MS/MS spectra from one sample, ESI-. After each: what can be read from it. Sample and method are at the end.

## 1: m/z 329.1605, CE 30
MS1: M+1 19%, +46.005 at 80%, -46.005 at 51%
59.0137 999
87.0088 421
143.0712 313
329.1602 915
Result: Ion formula C16H25O7-; adduct and structure open. A better scan would help confirm this. Estimated probability 0.92. RT 4.6 min.
Peak formulas, by exact mass: 329.1602 = C16H25O7- precursor; 143.0712 = C7H11O3-; 87.0088 = C3H3O3-; 59.0137 = C2H3O2-

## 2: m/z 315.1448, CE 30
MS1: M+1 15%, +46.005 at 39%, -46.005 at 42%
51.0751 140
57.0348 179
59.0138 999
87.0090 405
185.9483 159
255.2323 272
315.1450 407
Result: Tentative composition C15H23O7-. A better scan would help confirm this. Estimated probability 0.73. RT 4.5 min.
Peak formulas, by exact mass: 315.1450 = C15H23O7- precursor; 87.0090 = C3H3O3-; 59.0138 = C2H3O2-; 57.0348 = C3H5O-

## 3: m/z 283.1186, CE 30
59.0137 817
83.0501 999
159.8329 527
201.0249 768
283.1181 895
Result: Tentative composition C14H19O6-. Estimated probability 0.64. The spectrum may be mixed. RT 4.6 min.
Peak formulas, by exact mass: 283.1181 = C14H19O6- precursor; 83.0501 = C5H7O-; 59.0137 = C2H3O2-

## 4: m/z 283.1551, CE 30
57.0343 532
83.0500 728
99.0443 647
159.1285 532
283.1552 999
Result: Tentative composition C15H23O5-. Estimated probability 0.64. The spectrum may be mixed. RT 4.5 min.
Peak formulas, by exact mass: 283.1552 = C15H23O5- precursor; 99.0443 = C5H7O2-; 83.0500 = C5H7O-; 57.0343 = C3H5O-

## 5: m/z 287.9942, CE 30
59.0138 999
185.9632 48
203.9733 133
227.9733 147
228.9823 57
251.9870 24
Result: Tentative formulas, best first: C10H8Cl2N3O3- (score 0.51, explains 93%); C8H8N3O5P2- (score 0.23, explains 93%). If right, neutral C10H9Cl2N3O3, [M-H]-. Under C10H8Cl2N3O3-: main product ions: 227.9733 C8H4Cl2N3O-, 203.9733 C6H4Cl2N3O-, 185.9632 C6H2Cl2N3-, 59.0138 C2H3O2-. Neutral losses: C2H4O2 to 227.9733. RT 4.5 min.

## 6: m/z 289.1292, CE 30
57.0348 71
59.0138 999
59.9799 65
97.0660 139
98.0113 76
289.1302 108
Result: Tentative composition C13H21O7-. Estimated probability 0.77. The spectrum may be mixed. RT 4.6 min.
Peak formulas, by exact mass: 289.1302 = C13H21O7- precursor; 97.0660 = C6H9O-; 59.0138 = C2H3O2-; 57.0348 = C3H5O-

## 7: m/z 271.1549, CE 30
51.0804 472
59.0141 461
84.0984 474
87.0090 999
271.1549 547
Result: Tentative composition C14H23O5-. Estimated probability 0.64. The spectrum may be mixed. RT 4.5 min.
Peak formulas, by exact mass: 271.1549 = C14H23O5- precursor; 87.0090 = C3H3O3-; 59.0141 = C2H3O2-

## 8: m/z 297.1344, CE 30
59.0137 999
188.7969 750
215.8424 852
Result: Tentative composition C15H21O6-. Another ion of the same compound would help confirm this. The spectrum may be mixed. RT 4.5 min.

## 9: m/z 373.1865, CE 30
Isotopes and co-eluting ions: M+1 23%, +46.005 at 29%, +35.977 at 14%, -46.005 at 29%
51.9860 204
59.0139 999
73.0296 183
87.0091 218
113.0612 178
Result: Tentative composition C18H29O8-. Estimated probability 0.65. RT 4.6 min.
Peak formulas, by exact mass: 113.0612 = C6H9O2-; 87.0091 = C3H3O3-; 73.0296 = C3H5O2-; 59.0139 = C2H3O2-

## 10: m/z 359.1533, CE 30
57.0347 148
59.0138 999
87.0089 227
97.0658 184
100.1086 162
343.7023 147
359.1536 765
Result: Tentative formulas, best first: C17H27O6S- (score 0.52, explains 74%). If right, neutral C17H28O6S, [M-H]-. Under C17H27O6S-: main product ions: 97.0658 C6H9O-, 87.0089 C3H3O3-, 59.0138 C2H3O2-, 57.0347 C3H5O-. The spectrum may be mixed. RT 4.5 min.

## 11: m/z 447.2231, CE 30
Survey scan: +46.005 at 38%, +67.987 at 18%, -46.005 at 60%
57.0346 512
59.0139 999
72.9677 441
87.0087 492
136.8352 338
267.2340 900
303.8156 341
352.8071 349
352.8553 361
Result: Ion formula C21H35O10-; adduct and structure open. A better scan would help confirm this. RT 4.5 min.

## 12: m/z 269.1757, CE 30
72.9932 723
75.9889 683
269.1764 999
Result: Ion formula C15H25O4-; adduct and structure open. A better scan would help confirm this. Estimated probability 0.98. The spectrum may be mixed. RT 4.5 min.
Peak formulas, by exact mass: 269.1764 = C15H25O4- precursor; 72.9932 = C2HO3-

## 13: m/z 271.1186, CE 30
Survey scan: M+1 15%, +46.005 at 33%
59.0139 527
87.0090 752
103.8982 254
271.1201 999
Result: Tentative composition C13H19O6-. Estimated probability 0.64. RT 4.6 min.
Peak formulas, by exact mass: 271.1201 = C13H19O6- precursor; 87.0090 = C3H3O3-; 59.0139 = C2H3O2-

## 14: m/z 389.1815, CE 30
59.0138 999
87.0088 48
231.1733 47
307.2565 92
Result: Tentative composition C18H29O9-. Estimated probability 0.72. The spectrum may be mixed. RT 4.5 min.
Peak formulas, by exact mass: 87.0088 = C3H3O3-; 59.0138 = C2H3O2-

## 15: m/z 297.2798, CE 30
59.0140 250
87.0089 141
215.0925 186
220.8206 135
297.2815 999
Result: Tentative composition C19H37O2-. A better scan would help confirm this. The spectrum may be mixed. RT 4.5 min.

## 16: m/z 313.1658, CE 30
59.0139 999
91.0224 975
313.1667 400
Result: Tentative composition C16H25O6-. A better scan would help confirm this. Estimated probability 0.76. The spectrum may be mixed. RT 4.5 min.
Peak formulas, by exact mass: 313.1667 = C16H25O6- precursor; 59.0139 = C2H3O2-

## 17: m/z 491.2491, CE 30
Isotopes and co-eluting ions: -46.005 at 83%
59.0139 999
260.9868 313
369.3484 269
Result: Tentative composition C23H39O11-. Another ion of the same compound would help confirm this. Estimated probability 0.88. RT 4.5 min.
Peak formulas, by exact mass: 59.0139 = C2H3O2-

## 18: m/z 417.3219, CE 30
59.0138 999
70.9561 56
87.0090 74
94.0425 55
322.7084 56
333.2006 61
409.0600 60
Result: Ion formula C23H45O6-; adduct and structure open. A better scan would help confirm this. Estimated probability 0.96. The spectrum may be mixed. RT 4.6 min.
Peak formulas, by exact mass: 87.0090 = C3H3O3-; 59.0138 = C2H3O2-

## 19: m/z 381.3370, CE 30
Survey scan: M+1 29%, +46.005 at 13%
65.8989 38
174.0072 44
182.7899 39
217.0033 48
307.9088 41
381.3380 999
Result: Tentative composition C24H45O3-. A better scan would help confirm this. RT 4.5 min.

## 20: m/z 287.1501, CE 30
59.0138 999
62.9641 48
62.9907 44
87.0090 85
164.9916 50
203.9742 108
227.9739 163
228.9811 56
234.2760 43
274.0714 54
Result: Tentative composition C14H23O6-. Estimated probability 0.57. The spectrum may be mixed. RT 4.5 min.
Peak formulas, by exact mass: 87.0090 = C3H3O3-; 59.0138 = C2H3O2-

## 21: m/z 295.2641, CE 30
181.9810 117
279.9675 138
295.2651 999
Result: Tentative composition C19H35O2-. Another ion of the same compound would help confirm this. The spectrum may be mixed. RT 4.5 min.

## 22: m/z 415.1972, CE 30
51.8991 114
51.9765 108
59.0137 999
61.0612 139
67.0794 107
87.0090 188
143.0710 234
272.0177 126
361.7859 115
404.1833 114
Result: Tentative composition C20H31O9-. Estimated probability 0.71. The spectrum may be mixed. RT 4.5 min.
Peak formulas, by exact mass: 143.0710 = C7H11O3-; 87.0090 = C3H3O3-; 59.0137 = C2H3O2-

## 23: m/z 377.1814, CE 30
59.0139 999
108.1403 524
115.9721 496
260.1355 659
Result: Tentative composition C17H29O9-. A better scan would help confirm this. Much of the strong signal is not assigned to this ion. The spectrum may be mixed. RT 4.5 min.

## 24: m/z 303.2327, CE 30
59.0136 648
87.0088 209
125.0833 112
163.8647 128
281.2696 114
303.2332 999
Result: Ion formula C20H31O2-; adduct and structure open. A better scan would help confirm this. Estimated probability 0.98. The spectrum may be mixed. RT 4.5 min.
Peak formulas, by exact mass: 303.2332 = C20H31O2- precursor; 59.0136 = C2H3O2-

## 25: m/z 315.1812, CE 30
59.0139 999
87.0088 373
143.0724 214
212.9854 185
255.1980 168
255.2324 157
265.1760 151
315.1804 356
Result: Ion formula C16H27O6-; adduct and structure open. A better scan would help confirm this. Estimated probability 0.97. The spectrum may be mixed. RT 4.5 min.
Peak formulas, by exact mass: 315.1804 = C16H27O6- precursor; 87.0088 = C3H3O3-; 59.0139 = C2H3O2-

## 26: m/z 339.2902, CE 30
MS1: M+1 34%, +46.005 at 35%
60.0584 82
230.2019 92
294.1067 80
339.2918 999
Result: Ion formula C21H39O3-; adduct and structure open. A better scan would help confirm this. RT 4.5 min.

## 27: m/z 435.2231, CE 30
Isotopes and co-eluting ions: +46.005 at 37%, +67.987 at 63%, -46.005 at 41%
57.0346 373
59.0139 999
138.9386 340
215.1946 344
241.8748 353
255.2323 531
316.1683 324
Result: Tentative composition C20H35O10-. Another ion of the same compound would help confirm this. Estimated probability 0.84. RT 4.6 min.
Peak formulas, by exact mass: 316.1683 = C19H24O4-•; 255.2323 = C16H31O2-; 59.0139 = C2H3O2-; 57.0346 = C3H5O-

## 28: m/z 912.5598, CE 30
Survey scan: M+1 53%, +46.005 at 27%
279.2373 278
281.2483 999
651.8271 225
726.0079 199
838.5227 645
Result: Tentative composition C48H83NO13P-. Estimated probability 0.56. RT 4.5 min.
Peak formulas, by exact mass: 838.5227 = C45H77NO11P- (loss of C3H6O2); 281.2483 = C18H33O2-

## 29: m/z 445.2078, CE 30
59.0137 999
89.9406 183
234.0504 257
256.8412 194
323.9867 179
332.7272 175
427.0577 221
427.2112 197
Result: Ion formula C21H33O10-; adduct and structure open. A better scan would help confirm this. Much of the strong signal is not assigned to this ion. The spectrum may be mixed. RT 4.5 min.

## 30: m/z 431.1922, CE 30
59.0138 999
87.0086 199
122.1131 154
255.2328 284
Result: Tentative composition C20H31O10-. A better scan would help confirm this. Estimated probability 0.83. The spectrum may be mixed. RT 4.5 min.
Peak formulas, by exact mass: 87.0086 = C3H3O3-; 59.0138 = C2H3O2-

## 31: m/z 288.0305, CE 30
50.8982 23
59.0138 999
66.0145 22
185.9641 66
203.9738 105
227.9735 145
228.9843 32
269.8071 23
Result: Tentative formulas, best first: C11H12Cl2N3O2- (score 0.83, explains 76%). If right, neutral C11H13Cl2N3O2, [M-H]-. Under C11H12Cl2N3O2-: fragment formulas: 227.9735 C8H4Cl2N3O-, 203.9738 C6H4Cl2N3O-, 59.0138 C2H3O2-. The spectrum may be mixed. RT 4.5 min.

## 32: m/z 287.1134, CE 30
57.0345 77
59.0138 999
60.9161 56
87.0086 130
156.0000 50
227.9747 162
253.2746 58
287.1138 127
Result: Tentative composition C13H19O7-. Estimated probability 0.56. The spectrum may be mixed. RT 4.6 min.
Peak formulas, by exact mass: 287.1138 = C13H19O7- precursor; 87.0086 = C3H3O3-; 59.0138 = C2H3O2-; 57.0345 = C3H5O-

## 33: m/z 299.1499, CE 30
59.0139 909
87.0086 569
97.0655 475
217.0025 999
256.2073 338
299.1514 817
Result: Ion formula C15H23O6-; adduct and structure open. Another ion of the same compound would help confirm this. Estimated probability 0.92. The spectrum may be mixed. RT 4.5 min.
Peak formulas, by exact mass: 299.1514 = C15H23O6- precursor; 97.0655 = C6H9O-; 87.0086 = C3H3O3-; 59.0139 = C2H3O2-

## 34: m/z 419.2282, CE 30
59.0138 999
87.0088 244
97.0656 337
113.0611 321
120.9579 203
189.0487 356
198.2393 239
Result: Tentative composition C20H35O9-. Estimated probability 0.62. The spectrum may be mixed. RT 4.5 min.
Peak formulas, by exact mass: 113.0611 = C6H9O2-; 97.0656 = C6H9O-; 87.0088 = C3H3O3-; 59.0138 = C2H3O2-

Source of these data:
Source: Caenorhabditis elegans
MS platform: Thermo Orbitrap ID-X Tribrid
Genotype: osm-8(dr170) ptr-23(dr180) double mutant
Medium: NGM plates with OP50, 51 mM NaCl
Time: day 1 adult
Method: negative mode lipidomics, C18
Material: whole worms (day 1 adults)
Sample metadata: sample source: C.Elegans tissue
Title: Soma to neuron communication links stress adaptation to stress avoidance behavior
